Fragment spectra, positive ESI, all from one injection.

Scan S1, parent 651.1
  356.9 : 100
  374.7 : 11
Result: Reads as inorganic or metal-containing ion. (p = 0.65). Eluted at 1429 s.

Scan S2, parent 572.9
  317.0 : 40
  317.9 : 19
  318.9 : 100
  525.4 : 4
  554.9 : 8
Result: Reads as inorganic or metal-containing ion. (p = 0.65). Eluted at 1465 s.

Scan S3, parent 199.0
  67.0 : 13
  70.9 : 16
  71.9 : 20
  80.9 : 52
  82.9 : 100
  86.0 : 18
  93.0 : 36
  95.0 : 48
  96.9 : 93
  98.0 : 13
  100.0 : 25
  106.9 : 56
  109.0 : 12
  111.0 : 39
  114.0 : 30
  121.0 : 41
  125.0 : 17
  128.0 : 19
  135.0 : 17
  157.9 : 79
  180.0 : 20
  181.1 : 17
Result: Reads as inorganic or metal-containing ion. (p = 0.65). Eluted at 797 s.

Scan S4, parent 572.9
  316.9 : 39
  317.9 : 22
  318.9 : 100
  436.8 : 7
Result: Reads as inorganic or metal-containing ion. (p = 0.65). Eluted at 1917 s.

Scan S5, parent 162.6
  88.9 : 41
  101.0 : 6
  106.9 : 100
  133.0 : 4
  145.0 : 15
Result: Reads as inorganic or metal-containing ion. (p = 0.65). Eluted at 688 s.

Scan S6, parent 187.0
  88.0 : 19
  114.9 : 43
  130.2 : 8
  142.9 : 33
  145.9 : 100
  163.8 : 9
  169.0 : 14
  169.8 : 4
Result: Reads as inorganic or metal-containing ion. (p = 0.65). Eluted at 585 s.

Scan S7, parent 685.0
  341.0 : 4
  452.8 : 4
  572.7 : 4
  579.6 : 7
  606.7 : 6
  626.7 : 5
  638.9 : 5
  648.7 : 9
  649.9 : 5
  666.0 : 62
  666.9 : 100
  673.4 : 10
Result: Reads as inorganic or metal-containing ion. (p = 0.65). Eluted at 1161 s.

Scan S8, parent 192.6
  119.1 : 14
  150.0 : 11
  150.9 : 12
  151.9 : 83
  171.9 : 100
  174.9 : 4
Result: Reads as inorganic or metal-containing ion. (p = 0.65). Eluted at 1141 s.

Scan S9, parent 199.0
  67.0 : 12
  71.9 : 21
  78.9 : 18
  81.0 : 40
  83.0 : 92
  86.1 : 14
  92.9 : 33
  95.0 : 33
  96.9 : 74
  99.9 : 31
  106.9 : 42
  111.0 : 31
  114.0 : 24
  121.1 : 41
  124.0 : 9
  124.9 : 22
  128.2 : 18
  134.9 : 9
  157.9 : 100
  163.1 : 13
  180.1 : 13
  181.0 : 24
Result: Reads as inorganic or metal-containing ion. (p = 0.65). Eluted at 653 s.

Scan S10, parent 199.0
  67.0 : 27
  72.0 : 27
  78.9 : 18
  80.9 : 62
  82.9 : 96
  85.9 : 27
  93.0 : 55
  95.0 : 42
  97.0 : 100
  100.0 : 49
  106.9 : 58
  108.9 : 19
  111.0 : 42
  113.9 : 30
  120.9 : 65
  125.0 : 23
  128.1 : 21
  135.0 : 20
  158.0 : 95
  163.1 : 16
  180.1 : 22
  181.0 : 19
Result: Reads as inorganic or metal-containing ion. (p = 0.65). Eluted at 590 s.

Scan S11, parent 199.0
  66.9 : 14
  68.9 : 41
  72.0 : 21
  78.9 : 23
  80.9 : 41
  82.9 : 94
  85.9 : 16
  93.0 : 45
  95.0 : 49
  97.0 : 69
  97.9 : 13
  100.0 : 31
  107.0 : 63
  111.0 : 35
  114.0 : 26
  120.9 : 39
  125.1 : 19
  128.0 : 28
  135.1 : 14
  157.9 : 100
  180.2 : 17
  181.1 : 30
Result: Reads as inorganic or metal-containing ion. (p = 0.65). Eluted at 903 s.

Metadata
Source given for the study: sea water
MS platform: TSQ Vantage (Thermo Scientific)
Material: surface seawater
Method: reverse phase LC, TSQ Vantage SRM, ESI
Setting: coastal bay, surface water
Dataset: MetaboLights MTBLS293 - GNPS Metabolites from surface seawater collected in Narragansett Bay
Keywords: sea water
Repository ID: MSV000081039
